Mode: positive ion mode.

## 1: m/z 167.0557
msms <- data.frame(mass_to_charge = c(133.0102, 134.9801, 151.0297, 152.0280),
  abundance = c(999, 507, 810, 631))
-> Tentative composition C5H11O6+. A better scan would help confirm this. Much of the strong signal is not assigned to this ion. Observed at 187 s.

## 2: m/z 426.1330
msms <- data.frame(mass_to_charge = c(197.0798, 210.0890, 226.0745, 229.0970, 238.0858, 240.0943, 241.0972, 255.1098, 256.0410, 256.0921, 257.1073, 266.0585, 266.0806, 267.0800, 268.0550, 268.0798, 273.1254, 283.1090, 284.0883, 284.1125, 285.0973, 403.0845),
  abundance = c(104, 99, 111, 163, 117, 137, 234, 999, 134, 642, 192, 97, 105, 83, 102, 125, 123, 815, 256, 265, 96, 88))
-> Ranked ion formulas (unconfirmed): C18H24N3O7S+, score 0.11. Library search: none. Observed at 172 s.

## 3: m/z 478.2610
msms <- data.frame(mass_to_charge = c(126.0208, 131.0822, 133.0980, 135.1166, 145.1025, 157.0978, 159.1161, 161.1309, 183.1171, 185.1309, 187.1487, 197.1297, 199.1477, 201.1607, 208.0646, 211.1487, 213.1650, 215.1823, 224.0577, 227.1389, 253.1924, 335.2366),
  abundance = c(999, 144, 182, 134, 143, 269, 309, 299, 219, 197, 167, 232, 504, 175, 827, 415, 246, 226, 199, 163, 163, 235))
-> Tentative composition C26H40NO5S+. Possibly formed in the source. Observed at 219 s.
Annotated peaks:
253.1924 C19H25+
224.0577 C7H14NO5S+
215.1823 C13H27S+
208.0646 C7H14NO4S+
201.1607 C15H21+
199.1477 C15H19+
197.1297 C15H17+
185.1309 C14H17+
183.1171 C14H15+
161.1309 C12H17+
159.1161 C12H15+
145.1025 C8H17S+
135.1166 C10H15+
126.0208 C2H8NO3S+

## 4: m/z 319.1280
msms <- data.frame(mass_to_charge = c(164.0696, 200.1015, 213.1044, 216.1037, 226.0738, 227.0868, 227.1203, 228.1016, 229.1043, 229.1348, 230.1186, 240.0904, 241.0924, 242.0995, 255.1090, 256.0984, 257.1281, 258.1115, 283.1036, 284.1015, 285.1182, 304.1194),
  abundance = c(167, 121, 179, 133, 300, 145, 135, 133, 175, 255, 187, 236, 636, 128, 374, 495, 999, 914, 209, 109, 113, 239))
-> Tentative composition C16H19N2O5+. This ion alone may not settle the call. Observed at 209 s.
Annotated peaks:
283.1036 C16H15N2O3+ (loss of 2 H2O)
258.1115 C15H16NO3+ (loss of CH3NO2)
257.1281 C15H17N2O2+ (loss of CH2O3)
256.0984 C15H14NO3+ (loss of CH5NO2)
242.0995 C11H16NO5+ (loss of C5H3N)
230.1186 C14H16NO2+ (loss of C2H3NO3)
229.1348 C14H17N2O+ (loss of C2H2O4)
228.1016 C14H14NO2+ (loss of C2H5NO3)
164.0696 C9H10NO2+ (loss of C7H9NO3)

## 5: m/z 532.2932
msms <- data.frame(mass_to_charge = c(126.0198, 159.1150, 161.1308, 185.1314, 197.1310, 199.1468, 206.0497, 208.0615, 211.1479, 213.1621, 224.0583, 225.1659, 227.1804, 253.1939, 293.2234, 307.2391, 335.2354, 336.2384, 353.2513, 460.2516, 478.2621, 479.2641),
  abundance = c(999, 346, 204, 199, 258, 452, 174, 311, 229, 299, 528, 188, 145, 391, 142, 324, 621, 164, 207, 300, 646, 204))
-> C26H46NO8S+; most likely C26H45NO8S as [M+H]+. No structure assigned. Class: Steroids and steroid derivatives. Observed at 214 s.
Possible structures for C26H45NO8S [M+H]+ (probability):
0.04 CC(CCC(=O)NCCS(=O)(=O)O)C1CCC2(O)C3C(O)CC4CC(O)CC(O)C4(C)C3CCC12C
0.03 CC(CCC(=O)NCCS(=O)(=O)O)C1CCC2C3C(O)C(O)C4CC(O)CCC4(C)C3CC(O)C12C (in silico)
0.03 CC(CCC(=O)NCCS(=O)(=O)O)C1C(O)CC2C3C(O)C(O)C4CC(O)CCC4(C)C3CCC21C (in silico)
0.90 other
Annotated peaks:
478.2621 C26H40NO5S+ (loss of 3 H2O)
460.2516 C26H38NO4S+ (loss of H8O4)
307.2391 C23H31+
253.1939 C19H25+
225.1659 C14H25S+
224.0583 C7H14NO5S+
213.1621 C16H21+
211.1479 C16H19+
199.1468 C15H19+
197.1310 C15H17+
185.1314 C14H17+
161.1308 C12H17+
159.1150 C12H15+

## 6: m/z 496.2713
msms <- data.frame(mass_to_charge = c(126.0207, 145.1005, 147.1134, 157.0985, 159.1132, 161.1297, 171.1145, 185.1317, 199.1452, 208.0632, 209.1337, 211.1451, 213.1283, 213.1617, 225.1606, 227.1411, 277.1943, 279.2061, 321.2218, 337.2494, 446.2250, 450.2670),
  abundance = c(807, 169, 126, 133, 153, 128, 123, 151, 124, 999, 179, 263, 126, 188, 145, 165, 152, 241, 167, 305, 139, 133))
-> C26H42NO6S+; most likely C26H43NO7S as [M+H-H2O]+. No structure assigned. Class: Steroids and steroid derivatives. Observed at 217 s.
Possible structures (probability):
0.10 CC(CCC(=O)NCCS(=O)(=O)O)C1CCC2C3=CCC4CC(O)CCC4(C)C3=CC(O)C21C as [M+H]+ (in silico)
0.09 CC(CCC(=O)NCCS(=O)(=O)O)C1CCC2C3C(O)CC4CC(=O)CCC4(C)C3CC(O)C12C as [M+H-H2O]+
0.81 other
Annotated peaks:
450.2670 C25H40NO4S+ (loss of CH2O2)
337.2494 C24H33O+ (loss of C2H9NO5S)
277.1943 C18H29S+
227.1411 C16H19O+
225.1606 C17H21+
213.1617 C16H21+
211.1451 C16H19+
208.0632 C7H14NO4S+
199.1452 C15H19+
185.1317 C14H17+
171.1145 C13H15+
145.1005 C11H13+
126.0207 C2H8NO3S+

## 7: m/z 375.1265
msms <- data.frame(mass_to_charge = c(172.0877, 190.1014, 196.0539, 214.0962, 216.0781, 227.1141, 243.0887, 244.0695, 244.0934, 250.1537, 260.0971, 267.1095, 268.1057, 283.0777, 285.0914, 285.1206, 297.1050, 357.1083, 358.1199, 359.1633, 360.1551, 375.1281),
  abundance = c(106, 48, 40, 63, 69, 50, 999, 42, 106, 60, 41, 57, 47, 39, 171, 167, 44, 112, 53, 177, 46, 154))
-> C17H19N4O6+; most likely C17H18N4O6 as [M+H]+. No structure assigned. A better scan would help confirm this. Observed at 171 s.
Possible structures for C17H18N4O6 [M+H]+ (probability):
0.15 1-(a-ribofuranosyl)-lumichrome, Cc1cc2nc3c(=O)[nH]c(=O)n(C4OC(CO)C(O)C4O)c3nc2cc1C
0.04 Cc1cc2nc3c(=O)[nH]c(=O)nc-3n(C3OC(CO)C(O)C3O)c2cc1C
0.03 Vitamin B2 aldehyde, Cc1cc2nc3c(=O)[nH]c(=O)nc-3n(CC(O)C(O)C(O)C=O)c2cc1C
0.03 Cc1cc2nc3c(=O)n(C4OC(CO)C(O)C4O)c(=O)nc-3[nH]c2cc1C (in silico)
0.03 Cc1cc2nc3c(=O)[nH]c(=O)nc-3n(CC3OC(O)C(O)C3O)c2cc1C
0.72 other
Annotated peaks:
375.1281 C17H19N4O6+ precursor
297.1050 C13H17N2O6+ (loss of C4H2N2)
268.1057 C15H14N3O2+ (loss of C2H5NO4)
244.0695 C12H10N3O3+ (loss of C5H9NO3)
243.0887 C12H11N4O2+ (loss of C5H8O4)
227.1141 C9H15N4O3+ (loss of C8H4O3)
214.0962 C12H12N3O+ (loss of C5H7NO5)

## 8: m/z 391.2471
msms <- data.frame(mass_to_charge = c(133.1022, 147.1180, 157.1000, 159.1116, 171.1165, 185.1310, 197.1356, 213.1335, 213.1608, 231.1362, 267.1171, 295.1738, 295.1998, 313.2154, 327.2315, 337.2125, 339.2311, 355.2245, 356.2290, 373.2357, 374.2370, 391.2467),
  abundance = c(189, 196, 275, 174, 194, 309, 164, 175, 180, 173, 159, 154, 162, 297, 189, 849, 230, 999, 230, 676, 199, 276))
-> C23H35O5+; most likely C23H34O5 as [M+H]+. No structure assigned. Class: Steroids and steroid derivatives. Observed at 248 s.
Possible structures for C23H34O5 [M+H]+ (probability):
0.11 Gitoxigenin, CC12CCC(O)CC1CCC1C2CCC2(C)C(C3=CC(=O)OC3)C(O)CC12O
0.07 Sarmentogenin, CC12CCC(O)CC1CCC1C2C(O)CC2(C)C(C3=CC(=O)OC3)CCC12O
0.03 8-Hydroxydigitoxigenin, CC12CCC(O)CC1CCC1(O)C2CCC2(C)C(C3=CC(=O)OC3)CCC21O
0.79 other
Annotated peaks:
391.2467 C23H35O5+ precursor
373.2357 C23H33O4+ (loss of H2O)
355.2245 C23H31O3+ (loss of 2 H2O)
337.2125 C23H29O2+ (loss of 3 H2O)
327.2315 C22H31O2+ (loss of CH2O2 + H2O)
313.2154 C21H29O2+ (loss of C2H6O3)
231.1362 C15H19O2+ (loss of C8H16O3)
213.1608 C16H21+ (loss of C7H14O5)
185.1310 C14H17+
171.1165 C13H15+
157.1000 C12H13+
147.1180 C11H15+
133.1022 C10H13+

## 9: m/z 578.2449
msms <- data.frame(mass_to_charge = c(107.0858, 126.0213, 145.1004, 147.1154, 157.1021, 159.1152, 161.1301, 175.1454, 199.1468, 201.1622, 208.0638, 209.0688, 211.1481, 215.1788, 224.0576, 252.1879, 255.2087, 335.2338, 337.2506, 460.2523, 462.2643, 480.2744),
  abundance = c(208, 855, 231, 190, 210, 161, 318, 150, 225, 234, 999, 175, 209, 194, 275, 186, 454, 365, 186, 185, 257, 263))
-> Tentative composition C26H44NO9S2+. Observed at 220 s.
Possible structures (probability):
0.07 3-Sulfocholyltaurine, CC(CCC(=O)NCCS(=O)(=O)O)C1CCC2C3C(O)CC4CC(OS(=O)(=O)O)CCC4(C)C3CC(O)C12C as [M+H-H2O]+
0.04 CC(CCC(=O)NCCS(=O)(=O)O)C1CCC2C3C(O)C=C4CC(OS(=O)(=O)O)CCC4(C)C3CCC12C as [M+H]+
0.89 other
Annotated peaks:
480.2744 C26H42NO5S+ (loss of H2O4S)
335.2338 C24H31O+
255.2087 C19H27+
215.1788 C16H23+
208.0638 C7H14NO4S+
201.1622 C15H21+
199.1468 C15H19+
175.1454 C13H19+
161.1301 C12H17+
159.1152 C12H15+
147.1154 C11H15+
145.1004 C11H13+
126.0213 C2H8NO3S+
107.0858 C8H11+

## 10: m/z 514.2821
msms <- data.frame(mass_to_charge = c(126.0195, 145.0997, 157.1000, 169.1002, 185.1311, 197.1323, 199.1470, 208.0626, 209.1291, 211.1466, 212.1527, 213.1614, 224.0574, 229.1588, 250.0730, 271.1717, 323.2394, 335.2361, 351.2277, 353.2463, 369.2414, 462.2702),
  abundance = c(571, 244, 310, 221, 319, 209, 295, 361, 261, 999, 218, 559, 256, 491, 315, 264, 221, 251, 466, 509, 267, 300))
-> C26H44NO7S+; most likely C26H43NO7S as [M+H]+. No structure assigned. Observed at 218 s.
Annotated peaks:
351.2277 C24H31O2+ (loss of C2H13NO5S)
271.1717 C15H27O2S+
250.0730 C9H16NO5S+
224.0574 C7H14NO5S+
213.1614 C16H21+
211.1466 C16H19+
208.0626 C7H14NO4S+
199.1470 C15H19+
197.1323 C15H17+
185.1311 C14H17+
169.1002 C13H13+
157.1000 C12H13+
145.0997 C11H13+
126.0195 C5H4NO3+

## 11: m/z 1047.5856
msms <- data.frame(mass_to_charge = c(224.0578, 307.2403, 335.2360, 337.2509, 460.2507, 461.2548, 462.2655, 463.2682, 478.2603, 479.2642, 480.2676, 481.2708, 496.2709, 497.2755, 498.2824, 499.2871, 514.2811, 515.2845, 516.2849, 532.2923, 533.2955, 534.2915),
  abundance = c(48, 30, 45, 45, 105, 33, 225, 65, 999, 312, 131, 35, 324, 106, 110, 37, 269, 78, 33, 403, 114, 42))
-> Tentative composition C56H91N2O12S2+. This ion alone may not settle the call. Observed at 233 s.

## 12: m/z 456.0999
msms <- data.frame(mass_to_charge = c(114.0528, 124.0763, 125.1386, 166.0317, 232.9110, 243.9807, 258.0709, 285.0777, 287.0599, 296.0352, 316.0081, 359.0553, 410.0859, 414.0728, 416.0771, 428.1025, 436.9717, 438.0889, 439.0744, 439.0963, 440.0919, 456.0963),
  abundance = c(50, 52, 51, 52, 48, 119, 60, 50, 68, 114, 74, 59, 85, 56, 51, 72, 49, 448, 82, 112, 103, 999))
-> Neutral losses: NH3 to 439.0744, H2O to 438.0889, CO to 428.1025. Ranked ion formulas (unconfirmed): C25H18N3O4S+, score 0.23. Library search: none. Observed at 181 s.

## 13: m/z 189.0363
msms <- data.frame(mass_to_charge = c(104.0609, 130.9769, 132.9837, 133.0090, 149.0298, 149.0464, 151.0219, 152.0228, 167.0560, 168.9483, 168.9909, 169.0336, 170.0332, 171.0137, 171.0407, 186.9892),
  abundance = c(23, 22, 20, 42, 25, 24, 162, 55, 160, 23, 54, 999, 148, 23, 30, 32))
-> Tentative composition C5H10NaO6+. This ion alone may not settle the call. Much of the strong signal is not assigned to this ion. Observed at 190 s.

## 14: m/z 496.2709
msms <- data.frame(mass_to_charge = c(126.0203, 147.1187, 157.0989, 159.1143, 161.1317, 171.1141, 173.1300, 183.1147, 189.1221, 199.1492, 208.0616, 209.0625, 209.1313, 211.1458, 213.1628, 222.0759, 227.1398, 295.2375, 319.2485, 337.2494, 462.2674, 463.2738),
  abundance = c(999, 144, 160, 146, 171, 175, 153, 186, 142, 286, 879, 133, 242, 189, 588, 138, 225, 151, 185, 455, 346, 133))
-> Likely CC(CCC(=O)NCCS(=O)(=O)O)C1CCC2C3C(O)CC4CC(O)CCC4(C)C3CC(=O)C12C or a close isomer (C26H43NO7S, [M+H-H2O]+). Observed at 210 s.
Annotated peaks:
337.2494 C24H33O+ (loss of C2H9NO5S)
319.2485 C17H35O5+ (loss of C9H7NOS)
295.2375 C22H31+
227.1398 C16H19O+
213.1628 C16H21+
211.1458 C16H19+
209.1313 C16H17+
183.1147 C14H15+
173.1300 C13H17+
171.1141 C13H15+
161.1317 C12H17+
159.1143 C12H15+
157.0989 C12H13+
147.1187 C8H19S+
126.0203 C2H8NO3S+

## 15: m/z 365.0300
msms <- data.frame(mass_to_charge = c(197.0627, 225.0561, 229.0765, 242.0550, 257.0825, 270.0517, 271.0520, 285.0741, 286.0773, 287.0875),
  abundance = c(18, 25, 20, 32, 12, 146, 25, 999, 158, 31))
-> C16H13O8S+; most likely C16H12O8S as [M+H]+. No structure assigned. Observed at 211 s.
Annotated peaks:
285.0741 C16H13O5+ (loss of SO3)

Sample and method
Source given for the study: animalia
Mass spectrometer: maXis
Preparation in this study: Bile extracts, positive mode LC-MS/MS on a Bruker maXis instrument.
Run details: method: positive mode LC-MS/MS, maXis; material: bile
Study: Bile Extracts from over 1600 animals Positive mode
